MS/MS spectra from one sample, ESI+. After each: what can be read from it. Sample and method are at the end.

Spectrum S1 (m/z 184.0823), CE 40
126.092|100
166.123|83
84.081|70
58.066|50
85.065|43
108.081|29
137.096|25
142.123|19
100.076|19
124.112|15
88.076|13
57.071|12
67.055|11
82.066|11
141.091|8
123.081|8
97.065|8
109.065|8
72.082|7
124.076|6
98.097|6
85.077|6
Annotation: Small ions: 85.077 C4H9N2+. The spectrum may be mixed. RT = 0.7 min

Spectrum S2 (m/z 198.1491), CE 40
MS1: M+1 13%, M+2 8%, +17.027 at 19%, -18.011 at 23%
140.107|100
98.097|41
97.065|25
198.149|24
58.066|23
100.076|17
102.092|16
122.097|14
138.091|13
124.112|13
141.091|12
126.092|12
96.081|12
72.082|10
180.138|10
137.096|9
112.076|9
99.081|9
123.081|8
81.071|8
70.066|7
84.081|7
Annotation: C11H20NO2+; most likely C11H19NO2 as [M+H]+. No structure assigned. RT = 2.6 min.
Peaks:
  m/z 58.066 C3H8N+ loss of C8H12O2
  m/z 70.066 C4H8N+ loss of C7H12O2
  m/z 72.082 C4H10N+ loss of C7H10O2
  m/z 81.071 C6H9+ loss of C5H11NO2
  m/z 84.081 C5H10N+ loss of C6H10O2
  m/z 96.081 C6H10N+ loss of C5H10O2
  m/z 97.065 C6H9O+ loss of C5H11NO
  m/z 98.097 C6H12N+ loss of C5H8O2
  m/z 99.081 C6H11O+ loss of C5H9NO
  m/z 100.076 C5H10NO+ loss of C6H10O
  m/z 102.092 C5H12NO+ loss of C6H8O
  m/z 112.076 C6H10NO+ loss of C5H10O
  m/z 123.081 C8H11O+ loss of C3H9NO
  m/z 124.112 C8H14N+ loss of C3H6O2
  m/z 126.092 C7H12NO+ loss of C4H8O
  m/z 137.096 C9H13O+ loss of C2H7NO
  m/z 138.091 C8H12NO+ loss of C3H8O
  m/z 140.107 C8H14NO+ loss of C3H6O
  m/z 141.091 C8H13O2+ loss of C3H7N
  m/z 180.138 C11H18NO+ loss of H2O
  m/z 198.149 precursor

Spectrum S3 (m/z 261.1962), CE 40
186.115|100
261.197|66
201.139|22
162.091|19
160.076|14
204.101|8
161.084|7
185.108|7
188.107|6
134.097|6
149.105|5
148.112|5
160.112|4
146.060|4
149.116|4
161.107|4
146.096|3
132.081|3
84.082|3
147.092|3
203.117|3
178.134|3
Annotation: Unassigned. The spectrum may be mixed. RT = 1.6 min

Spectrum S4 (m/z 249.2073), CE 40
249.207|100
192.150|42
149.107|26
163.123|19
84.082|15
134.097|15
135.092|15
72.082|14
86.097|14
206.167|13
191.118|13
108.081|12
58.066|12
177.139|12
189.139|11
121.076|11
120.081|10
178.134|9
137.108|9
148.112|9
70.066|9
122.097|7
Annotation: Best ion formula, uncertain: C14H25N4+. Another ion of the same compound would help confirm this. The spectrum may be mixed. RT = 2.7 min.
Peaks:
  m/z 58.066 C3H8N+ loss of C11H17N3
  m/z 70.066 C4H8N+ loss of C10H17N3
  m/z 72.082 C4H10N+ loss of C10H15N3
  m/z 84.082 C5H10N+ loss of C9H15N3
  m/z 86.097 C5H12N+ loss of C9H13N3
  m/z 108.081 C7H10N+ loss of C7H15N3
  m/z 121.076 C7H9N2+ loss of C7H16N2
  m/z 137.108 C8H13N2+ loss of C6H12N2
  m/z 148.112 C10H14N+ loss of C4H11N3
  m/z 149.107 C9H13N2+ loss of C5H12N2
  m/z 177.139 C11H17N2+ loss of C3H8N2
  m/z 178.134 C10H16N3+ loss of C4H9N
  m/z 189.139 C12H17N2+ loss of C2H8N2
  m/z 192.150 C11H18N3+ loss of C3H7N
  m/z 206.167 C12H20N3+ loss of C2H5N
  m/z 249.207 precursor

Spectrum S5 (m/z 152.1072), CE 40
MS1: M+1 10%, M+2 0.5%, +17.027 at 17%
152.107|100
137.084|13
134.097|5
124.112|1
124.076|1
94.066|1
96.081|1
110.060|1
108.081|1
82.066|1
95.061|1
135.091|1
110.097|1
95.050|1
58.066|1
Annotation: C9H14NO+; most likely C9H13NO as [M+H]+. No structure assigned. RT = 2.6 min.
Peaks:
  m/z 58.066 C3H8N+ loss of C6H6O
  m/z 82.066 C5H8N+ loss of C4H6O
  m/z 94.066 C6H8N+ loss of C3H6O
  m/z 95.050 C6H7O+ loss of C3H7N
  m/z 96.081 C6H10N+ loss of C3H4O
  m/z 108.081 C7H10N+ loss of C2H4O
  m/z 110.060 C6H8NO+ loss of C3H6
  m/z 110.097 C7H12N+ loss of C2H2O
  m/z 124.076 C7H10NO+ loss of C2H4
  m/z 124.112 C8H14N+ loss of CO
  m/z 137.084 C8H11NO+•
  m/z 152.107 precursor

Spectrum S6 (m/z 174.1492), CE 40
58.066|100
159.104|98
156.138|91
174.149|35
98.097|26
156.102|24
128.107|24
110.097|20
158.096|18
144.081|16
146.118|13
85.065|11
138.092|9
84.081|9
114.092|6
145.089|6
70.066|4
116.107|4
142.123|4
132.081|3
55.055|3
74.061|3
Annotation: C9H20NO2+; most likely C9H19NO2 as [M+H]+. No structure assigned. The spectrum may be mixed. RT = 0.6 min.
Peaks:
  m/z 58.066 C3H8N+ loss of C6H12O2
  m/z 70.066 C4H8N+ loss of C5H12O2
  m/z 84.081 C5H10N+ loss of C4H10O2
  m/z 85.065 C5H9O+ loss of C4H11NO
  m/z 98.097 C6H12N+ loss of C3H8O2
  m/z 110.097 C7H12N+ loss of C2H8O2
  m/z 114.092 C6H12NO+ loss of C3H8O
  m/z 116.107 C6H14NO+ loss of C3H6O
  m/z 128.107 C7H14NO+ loss of C2H6O
  m/z 146.118 C7H16NO2+ loss of C2H4
  m/z 156.138 C9H18NO+ loss of H2O
  m/z 174.149 precursor

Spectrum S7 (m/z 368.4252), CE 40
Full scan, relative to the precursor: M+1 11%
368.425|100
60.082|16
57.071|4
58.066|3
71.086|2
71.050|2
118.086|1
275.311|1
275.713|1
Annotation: [M]+ of C25H54N; probably docosyl(trimethyl)azanium, CCCCCCCCCCCCCCCCCCCCCC[N+](C)(C)C or a near isomer. Class: Organonitrogen compounds. RT = 2.5 min.
Peaks:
  m/z 57.071 C4H9+
  m/z 58.066 C3H8N+
  m/z 60.082 C3H10N+
  m/z 71.086 C5H11+
  m/z 368.425 precursor
Structure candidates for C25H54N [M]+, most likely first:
  docosyl(trimethyl)azanium, CCCCCCCCCCCCCCCCCCCCCC[N+](C)(C)C: 0.78
  something else: 0.22

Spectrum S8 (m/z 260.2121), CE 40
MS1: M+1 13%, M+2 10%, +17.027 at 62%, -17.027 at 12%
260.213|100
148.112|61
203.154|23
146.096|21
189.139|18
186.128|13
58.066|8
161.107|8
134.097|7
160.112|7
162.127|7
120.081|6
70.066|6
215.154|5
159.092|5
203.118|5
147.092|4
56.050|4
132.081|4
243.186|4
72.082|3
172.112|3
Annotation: Best ion formula, uncertain: C16H26N3+. Another ion of the same compound would help confirm this. RT = 1.9 min.
Peaks:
  m/z 56.050 C3H6N+
  m/z 58.066 C3H8N+
  m/z 70.066 C4H8N+ loss of C12H18N2
  m/z 72.082 C4H10N+ loss of C12H16N2
  m/z 132.081 C9H10N+ loss of C7H16N2
  m/z 146.096 C10H12N+ loss of C6H14N2
  m/z 147.092 C9H11N2+ loss of C7H15N
  m/z 148.112 C10H14N+ loss of C6H12N2
  m/z 159.092 C10H11N2+ loss of C6H15N
  m/z 172.112 C12H14N+ loss of C4H12N2
  m/z 186.128 C13H16N+ loss of C3H10N2
  m/z 189.139 C12H17N2+ loss of C4H9N
  m/z 243.186 C16H23N2+ loss of NH3
  m/z 260.213 precursor

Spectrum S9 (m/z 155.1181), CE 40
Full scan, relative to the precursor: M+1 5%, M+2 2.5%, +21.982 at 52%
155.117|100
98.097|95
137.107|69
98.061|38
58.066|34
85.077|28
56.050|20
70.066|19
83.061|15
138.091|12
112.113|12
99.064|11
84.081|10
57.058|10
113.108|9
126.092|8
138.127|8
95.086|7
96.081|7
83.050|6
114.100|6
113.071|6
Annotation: C8H15N2O+; most likely C8H14N2O as [M+H]+. No structure assigned. RT = 1.3 min.
Peaks:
  m/z 56.050 C3H6N+ loss of C5H9NO
  m/z 58.066 C3H8N+ loss of C5H7NO
  m/z 70.066 C4H8N+ loss of C4H7NO
  m/z 83.050 C5H7O+ loss of C3H8N2
  m/z 83.061 C4H7N2+ loss of C4H8O
  m/z 84.081 C5H10N+ loss of C3H5NO
  m/z 85.077 C4H9N2+ loss of C4H6O
  m/z 95.086 C7H11+ loss of CH4N2O
  m/z 96.081 C6H10N+ loss of C2H5NO
  m/z 98.061 C5H8NO+ loss of C3H7N
  m/z 98.097 C6H12N+ loss of C2H3NO
  m/z 112.113 C7H14N+ loss of HNCO
  m/z 113.071 C5H9N2O+ loss of C3H6
  m/z 113.108 C6H13N2+ loss of C2H2O
  m/z 126.092 C7H12NO+ loss of CH3N
  m/z 137.107 C8H13N2+ loss of H2O
  m/z 155.117 precursor

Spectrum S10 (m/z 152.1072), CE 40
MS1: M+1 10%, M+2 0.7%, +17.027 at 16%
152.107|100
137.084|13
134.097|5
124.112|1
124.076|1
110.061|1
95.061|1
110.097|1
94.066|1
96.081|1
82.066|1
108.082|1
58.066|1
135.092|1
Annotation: C9H14NO+; most likely C9H13NO as [M+H]+. No structure assigned. RT = 2.0 min.
Peaks:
  m/z 58.066 C3H8N+ loss of C6H6O
  m/z 82.066 C5H8N+ loss of C4H6O
  m/z 94.066 C6H8N+ loss of C3H6O
  m/z 96.081 C6H10N+ loss of C3H4O
  m/z 108.082 C7H10N+ loss of C2H4O
  m/z 110.061 C6H8NO+ loss of C3H6
  m/z 110.097 C7H12N+ loss of C2H2O
  m/z 124.076 C7H10NO+ loss of C2H4
  m/z 124.112 C8H14N+ loss of CO
  m/z 137.084 C8H11NO+•
  m/z 152.107 precursor

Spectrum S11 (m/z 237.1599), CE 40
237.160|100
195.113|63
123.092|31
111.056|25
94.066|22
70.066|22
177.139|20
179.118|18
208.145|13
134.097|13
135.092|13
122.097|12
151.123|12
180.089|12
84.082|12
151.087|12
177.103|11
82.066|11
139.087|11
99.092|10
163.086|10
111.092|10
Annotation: The ion is C13H21N2O2+. Another ion of the same compound would help confirm this. The spectrum may be mixed. RT = 1.7 min.
Peaks:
  m/z 70.066 C4H8N+ loss of C9H13NO2
  m/z 82.066 C5H8N+ loss of C8H13NO2
  m/z 84.082 C5H10N+ loss of C8H11NO2
  m/z 94.066 C6H8N+ loss of C7H13NO2
  m/z 99.092 C5H11N2+ loss of C8H10O2
  m/z 111.056 C5H7N2O+ loss of C8H14O
  m/z 111.092 C6H11N2+ loss of C7H10O2
  m/z 123.092 C7H11N2+ loss of C6H10O2
  m/z 139.087 C7H11N2O+ loss of C6H10O
  m/z 151.087 C8H11N2O+ loss of C5H10O
  m/z 151.123 C9H15N2+ loss of C4H6O2
  m/z 177.103 C10H13N2O+ loss of C3H8O
  m/z 237.160 precursor

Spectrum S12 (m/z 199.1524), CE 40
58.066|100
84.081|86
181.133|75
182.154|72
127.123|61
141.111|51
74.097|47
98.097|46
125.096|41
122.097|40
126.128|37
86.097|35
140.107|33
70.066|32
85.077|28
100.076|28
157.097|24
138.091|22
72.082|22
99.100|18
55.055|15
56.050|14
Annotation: The ion is C11H20NO2+. The selected precursor is its M+1 isotope peak. The spectrum may be mixed. RT = 1.7 min

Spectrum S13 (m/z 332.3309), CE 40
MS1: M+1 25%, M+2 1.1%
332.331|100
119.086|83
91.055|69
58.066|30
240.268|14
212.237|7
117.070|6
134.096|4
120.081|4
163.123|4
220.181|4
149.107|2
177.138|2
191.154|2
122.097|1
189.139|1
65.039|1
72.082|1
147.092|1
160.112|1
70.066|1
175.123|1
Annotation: Small ions: 119.086 C9H11+, 117.070 C9H9+, 91.055 C7H7+. Commonly read as 91.055 (benzyl or tropylium), though other structures fit. RT = 2.7 min

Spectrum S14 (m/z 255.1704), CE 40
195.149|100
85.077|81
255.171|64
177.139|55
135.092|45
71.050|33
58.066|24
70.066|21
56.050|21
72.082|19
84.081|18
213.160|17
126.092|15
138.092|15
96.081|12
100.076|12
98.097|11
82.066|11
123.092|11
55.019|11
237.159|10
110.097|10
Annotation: Losses from the precursor: C2H4O2 to 195.149. Small ions: 126.092 C7H12NO+, 123.092 C7H11N2+, 110.097 C7H12N+, 100.076 C5H10NO+, 98.097 C6H12N+, 96.081 C6H10N+, 85.077 C4H9N2+, 84.081 C5H10N+, 82.066 C5H8N+, 72.082 C4H10N+, 71.050 C4H7O+, 70.066 C4H8N+. Commonly read as 84.081 (lysine or pipecolate immonium), 70.066 (proline immonium), though other structures fit. The spectrum may be mixed. RT = 3.1 min

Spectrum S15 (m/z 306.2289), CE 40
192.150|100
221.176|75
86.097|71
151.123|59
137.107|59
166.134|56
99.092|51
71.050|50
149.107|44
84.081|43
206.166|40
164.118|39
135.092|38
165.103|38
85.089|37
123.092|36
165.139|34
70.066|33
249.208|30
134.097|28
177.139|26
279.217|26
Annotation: Small ions: 165.139 C10H17N2+, 123.092 C7H11N2+, 99.092 C5H11N2+, 86.097 C5H12N+, 84.081 C5H10N+, 71.050 C4H7O+, 70.066 C4H8N+. Commonly read as 86.097 (leucine or isoleucine immonium), 84.081 (lysine or pipecolate immonium), 70.066 (proline immonium), though other structures fit. The spectrum may be mixed. RT = 1.1 min

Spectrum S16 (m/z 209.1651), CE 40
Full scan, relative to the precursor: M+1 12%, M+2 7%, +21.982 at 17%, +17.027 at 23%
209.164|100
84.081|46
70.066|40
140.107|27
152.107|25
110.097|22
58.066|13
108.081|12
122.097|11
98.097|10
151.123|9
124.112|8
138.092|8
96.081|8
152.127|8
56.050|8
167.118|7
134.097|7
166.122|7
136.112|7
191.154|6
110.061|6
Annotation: Losses from the precursor: H2O to 191.154, C3H6 to 167.118. Small ions: 124.112 C8H14N+, 110.097 C7H12N+, 110.061 C6H8NO+, 108.081 C7H10N+, 98.097 C6H12N+, 96.081 C6H10N+, 84.081 C5H10N+, 70.066 C4H8N+. Commonly read as 84.081 (lysine or pipecolate immonium), 70.066 (proline immonium), though other structures fit. RT = 2.3 min

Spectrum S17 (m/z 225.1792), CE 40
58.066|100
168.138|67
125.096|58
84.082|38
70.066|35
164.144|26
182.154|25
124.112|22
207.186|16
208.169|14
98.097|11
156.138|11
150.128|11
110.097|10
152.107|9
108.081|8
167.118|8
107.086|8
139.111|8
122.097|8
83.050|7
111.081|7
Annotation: Not annotated. The spectrum may be mixed. RT = 0.3 min

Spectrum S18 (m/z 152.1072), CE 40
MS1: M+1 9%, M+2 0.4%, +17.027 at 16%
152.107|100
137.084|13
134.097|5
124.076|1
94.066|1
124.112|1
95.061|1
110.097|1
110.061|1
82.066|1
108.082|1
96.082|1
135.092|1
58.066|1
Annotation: C9H14NO+; most likely C9H13NO as [M+H]+. No structure assigned. RT = 0.3 min.
Peaks:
  m/z 82.066 C5H8N+ loss of C4H6O
  m/z 94.066 C6H8N+ loss of C3H6O
  m/z 96.082 C6H10N+ loss of C3H4O
  m/z 108.082 C7H10N+ loss of C2H4O
  m/z 110.061 C6H8NO+ loss of C3H6
  m/z 110.097 C7H12N+ loss of C2H2O
  m/z 124.076 C7H10NO+ loss of C2H4
  m/z 124.112 C8H14N+ loss of CO
  m/z 137.084 C8H11NO+•
  m/z 152.107 precursor

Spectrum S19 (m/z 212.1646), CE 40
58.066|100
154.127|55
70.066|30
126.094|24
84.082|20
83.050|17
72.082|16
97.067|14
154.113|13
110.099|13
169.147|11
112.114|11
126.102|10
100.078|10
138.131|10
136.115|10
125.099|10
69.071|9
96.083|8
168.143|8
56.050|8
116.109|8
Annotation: Best ion formula, uncertain: C12H22NO2+. This spectrum alone may not be enough to confirm it. The spectrum may be mixed. RT = 0.1 min.
Peaks:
  m/z 56.050 C3H6N+ loss of C9H16O2
  m/z 58.066 C3H8N+ loss of C9H14O2
  m/z 69.071 C5H9+ loss of C7H13NO2
  m/z 70.066 C4H8N+ loss of C8H14O2
  m/z 72.082 C4H10N+ loss of C8H12O2
  m/z 83.050 C5H7O+ loss of C7H15NO
  m/z 84.082 C5H10N+ loss of C7H12O2

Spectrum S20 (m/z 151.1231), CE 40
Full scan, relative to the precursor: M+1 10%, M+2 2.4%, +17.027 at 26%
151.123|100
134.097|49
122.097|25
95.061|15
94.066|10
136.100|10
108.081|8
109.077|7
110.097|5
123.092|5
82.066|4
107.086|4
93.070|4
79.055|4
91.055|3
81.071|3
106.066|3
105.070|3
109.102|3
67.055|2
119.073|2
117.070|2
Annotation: C9H15N2+; most likely C9H14N2 as [M+H]+. No structure assigned. RT = 2.7 min.
Peaks:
  m/z 67.055 C5H7+ loss of C4H8N2
  m/z 79.055 C6H7+ loss of C3H8N2
  m/z 81.071 C6H9+ loss of C3H6N2
  m/z 82.066 C5H8N+ loss of C4H7N
  m/z 91.055 C7H7+ loss of C2H8N2
  m/z 93.070 C7H9+ loss of C2H6N2
  m/z 94.066 C6H8N+ loss of C3H7N
  m/z 95.061 C5H7N2+ loss of C4H8
  m/z 105.070 C8H9+ loss of CH6N2
  m/z 106.066 C7H8N+ loss of C2H7N
  m/z 107.086 C8H11+ loss of CH4N2
  m/z 108.081 C7H10N+ loss of C2H5N
  m/z 109.077 C6H9N2+ loss of C3H6
  m/z 109.102 C8H13+ loss of CH2N2
  m/z 110.097 C7H12N+ loss of C2H3N
  m/z 123.092 C7H11N2+ loss of C2H4
  m/z 151.123 precursor

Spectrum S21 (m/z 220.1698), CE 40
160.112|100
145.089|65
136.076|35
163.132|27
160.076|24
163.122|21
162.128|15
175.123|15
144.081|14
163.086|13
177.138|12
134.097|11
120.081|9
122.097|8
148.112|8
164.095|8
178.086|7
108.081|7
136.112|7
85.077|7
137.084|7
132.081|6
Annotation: Small ions: 136.112 C9H14N+, 132.081 C9H10N+, 108.081 C7H10N+. The spectrum may be mixed. RT = 3.2 min

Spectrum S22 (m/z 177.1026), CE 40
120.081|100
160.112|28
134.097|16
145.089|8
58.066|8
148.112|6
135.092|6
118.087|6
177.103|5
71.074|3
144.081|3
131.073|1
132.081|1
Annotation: No annotation. The spectrum may be mixed. RT = 0.9 min

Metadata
Sample origin: Mus musculus
MS platform: Thermo Q Exactive Plus Orbitrap
Study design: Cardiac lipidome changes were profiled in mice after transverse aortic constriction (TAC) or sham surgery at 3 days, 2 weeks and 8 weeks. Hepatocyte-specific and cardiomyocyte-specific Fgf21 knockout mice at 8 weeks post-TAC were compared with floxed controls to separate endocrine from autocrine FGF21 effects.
Method: positive ion mode, reversed phase C18
Time: 8 weeks post-surgery
Material: heart
Treatment: sham surgery (control)
Genotype: Fgf21 floxed control (wild type)
Title: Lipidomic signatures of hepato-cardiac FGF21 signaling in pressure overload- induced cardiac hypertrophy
